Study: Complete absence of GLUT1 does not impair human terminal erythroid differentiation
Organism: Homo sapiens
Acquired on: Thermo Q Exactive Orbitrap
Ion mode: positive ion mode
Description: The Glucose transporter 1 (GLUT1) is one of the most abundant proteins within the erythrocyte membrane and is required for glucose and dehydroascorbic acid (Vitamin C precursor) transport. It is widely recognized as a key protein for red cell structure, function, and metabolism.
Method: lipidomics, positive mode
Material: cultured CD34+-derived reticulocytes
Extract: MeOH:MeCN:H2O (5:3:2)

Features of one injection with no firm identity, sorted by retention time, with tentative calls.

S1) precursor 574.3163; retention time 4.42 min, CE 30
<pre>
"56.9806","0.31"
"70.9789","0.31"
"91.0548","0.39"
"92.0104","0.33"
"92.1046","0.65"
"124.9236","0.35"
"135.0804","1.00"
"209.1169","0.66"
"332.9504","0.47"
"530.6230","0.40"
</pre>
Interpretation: Ion formula C35H44NO6+; adduct and structure open. A better scan would help confirm this. Some main peaks are unassigned, so the spectrum may be mixed.

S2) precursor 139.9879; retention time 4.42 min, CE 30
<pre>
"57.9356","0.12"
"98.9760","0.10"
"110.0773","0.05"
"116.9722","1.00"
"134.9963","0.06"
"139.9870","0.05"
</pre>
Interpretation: Likely inorganic or metal-containing ion.

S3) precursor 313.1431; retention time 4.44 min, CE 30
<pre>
"91.0547","1.00" C7H7+
"92.1010","0.37"
"95.0862","0.21" C7H11+
"132.9572","0.15"
"145.0231","0.13"
"149.0242","0.19" C8H5O3+
"176.2149","0.15"
"205.0850","0.14"
</pre>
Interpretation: [M+H]+ of C19H20O4; a weak lead is Benzyl butyl phthalate, CCCCOC(=O)c1ccccc1C(=O)OCc1ccccc1 or something close to it. Class: Benzene and substituted derivatives. A better scan would help confirm this. The spectrum may be mixed.
Chance of each structure for C19H20O4 [M+H]+: Benzyl butyl phthalate, CCCCOC(=O)c1ccccc1C(=O)OCc1ccccc1: 61% | none of these: 39%

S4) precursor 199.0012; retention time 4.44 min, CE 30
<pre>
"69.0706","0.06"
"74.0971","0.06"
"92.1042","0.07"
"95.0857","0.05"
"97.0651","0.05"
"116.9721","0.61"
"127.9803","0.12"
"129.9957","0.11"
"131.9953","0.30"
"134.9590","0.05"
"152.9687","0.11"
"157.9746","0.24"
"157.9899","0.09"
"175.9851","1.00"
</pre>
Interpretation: Likely inorganic or metal-containing ion.

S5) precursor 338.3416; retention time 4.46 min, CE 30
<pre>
"57.0706","0.21" C4H9+
"69.0707","0.33" C5H9+
"73.9688","0.16"
"81.0705","0.16" C6H9+
"83.0861","0.20" C6H11+
"92.1033","0.34"
"95.0860","0.20" C7H11+
"97.1017","0.39" C7H13+
"256.2639","0.63" C16H34NO+ (loss of C6H10)
"338.3428","1.00" C22H44NO+ (precursor)
</pre>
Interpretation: Likely formula C22H43NO ([M+H]+, ion C22H44NO+).
Chance of each structure for C22H43NO [M+H]+: N-cyclohexylhexadecanamide, CCCCCCCCCCCCCCCC(=O)NC1CCCCC1: 12% | none of these: 88%

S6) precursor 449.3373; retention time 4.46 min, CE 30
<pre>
"59.0613","1.00" C2H7N2+
"92.1017","0.20"
"96.8998","0.08"
"135.0808","0.09" C9H11O+
"209.1177","0.15" C12H17O3+
"210.1207","0.10"
"393.3436","0.08"
</pre>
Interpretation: Ion formula probably C26H45N2O4+. A better scan would help confirm this.

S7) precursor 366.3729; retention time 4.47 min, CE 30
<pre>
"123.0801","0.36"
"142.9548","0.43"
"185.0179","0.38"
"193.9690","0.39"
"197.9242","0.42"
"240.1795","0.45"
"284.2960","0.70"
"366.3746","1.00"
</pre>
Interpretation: Ion formula probably C24H48NO+. Some main peaks are unassigned, so the spectrum may be mixed.

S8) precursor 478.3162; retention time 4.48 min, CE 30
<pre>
"75.0447","0.04" C3H7O2+
"88.1127","0.26"
"117.0547","0.05" C5H9O3+
"117.0913","0.07" C6H13O2+
"135.0804","0.39" C9H11O+
"209.1171","1.00" C12H17O3+
"251.1638","0.22"
</pre>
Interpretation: Ion formula probably C27H44NO6+. Class: Benzene and substituted derivatives.

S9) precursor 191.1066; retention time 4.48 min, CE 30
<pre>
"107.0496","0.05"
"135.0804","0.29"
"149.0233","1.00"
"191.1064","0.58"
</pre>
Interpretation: Ion formula C12H15O2+; adduct and structure open. Another ion of the same compound would help confirm this. Some main peaks are unassigned, so the spectrum may be mixed.

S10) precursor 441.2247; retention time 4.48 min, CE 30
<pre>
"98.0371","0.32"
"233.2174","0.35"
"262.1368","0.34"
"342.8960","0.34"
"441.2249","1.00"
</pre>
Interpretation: Ion formula C24H34NaO6+; adduct and structure open. Another ion of the same compound would help confirm this.

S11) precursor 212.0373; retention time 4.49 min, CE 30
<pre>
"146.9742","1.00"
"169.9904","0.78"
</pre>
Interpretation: Probably not a sample metabolite as such: iron adduct ion, FeC8H14NO2+. A better scan would help confirm this. The spectrum may be mixed.

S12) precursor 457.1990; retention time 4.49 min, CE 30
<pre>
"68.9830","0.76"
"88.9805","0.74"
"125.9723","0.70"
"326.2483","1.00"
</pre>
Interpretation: Ion formula C24H34KO6+; adduct and structure open. Another ion of the same compound would help confirm this.

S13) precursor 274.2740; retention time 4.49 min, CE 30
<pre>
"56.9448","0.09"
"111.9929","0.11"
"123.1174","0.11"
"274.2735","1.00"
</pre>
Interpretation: Ion formula probably C16H36NO2+. The spectrum may be mixed.

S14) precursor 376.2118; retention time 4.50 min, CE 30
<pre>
"135.0804","0.65" C9H11O+
"161.0960","0.13" C11H13O+
"173.0956","0.05"
"191.1065","1.00" C12H15O2+ (*C(C)(C)c1ccc(OCC2CO2)cc1)
"209.1171","0.69" C12H17O3+ (*C(C)(C)c1ccc(OCC(O)CO)cc1)
</pre>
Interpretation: Likely Bisphenol A (2,3-dihydroxypropyl) glycidyl ether, CC(C)(c1ccc(OCC(O)CO)cc1)c1ccc(OCC2CO2)cc1 (C21H26O5, [M+NH4]+). Class: Benzene and substituted derivatives.
Chance of each structure for C21H26O5 [M+NH4]+: Bisphenol A (2,3-dihydroxypropyl) glycidyl ether, CC(C)(c1ccc(OCC(O)CO)cc1)c1ccc(OCC2CO2)cc1: 88% | none of these: 12%

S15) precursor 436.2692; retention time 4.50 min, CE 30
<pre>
"117.0548","0.06" C5H9O3+
"135.0804","0.36" C9H11O+
"209.1171","1.00" C12H17O3+
</pre>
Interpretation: Likely CC(C)OCC(O)COc1ccc(C(C)(C)c2ccc(OCC(O)CO)cc2)cc1 (C24H34O6, [M+NH4]+). Class: Benzene and substituted derivatives.
Chance of each structure for C24H34O6 [M+NH4]+: CC(C)OCC(O)COc1ccc(C(C)(C)c2ccc(OCC(O)CO)cc2)cc1: 78% | none of these: 22%

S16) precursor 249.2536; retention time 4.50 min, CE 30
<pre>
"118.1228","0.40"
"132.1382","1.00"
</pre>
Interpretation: Unassigned.

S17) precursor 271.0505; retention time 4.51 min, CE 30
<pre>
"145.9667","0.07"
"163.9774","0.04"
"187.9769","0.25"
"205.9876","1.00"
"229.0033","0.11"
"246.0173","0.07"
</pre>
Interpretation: Likely inorganic or metal-containing ion.

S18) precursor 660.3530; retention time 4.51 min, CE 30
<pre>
"135.0803","1.00" C9H11O+
"136.9389","0.35"
"145.0657","0.36" C10H9O+
"557.6371","0.39"
</pre>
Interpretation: Ion formula probably C39H50NO8+. Another ion of the same compound would help confirm this.

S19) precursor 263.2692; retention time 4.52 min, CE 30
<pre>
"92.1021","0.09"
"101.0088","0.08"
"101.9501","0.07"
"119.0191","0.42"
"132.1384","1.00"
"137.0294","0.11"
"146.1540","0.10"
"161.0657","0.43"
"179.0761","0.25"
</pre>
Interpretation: Ion formula probably C14H35N2O2+. Some main peaks are unassigned, so the spectrum may be mixed. The spectrum may be mixed.
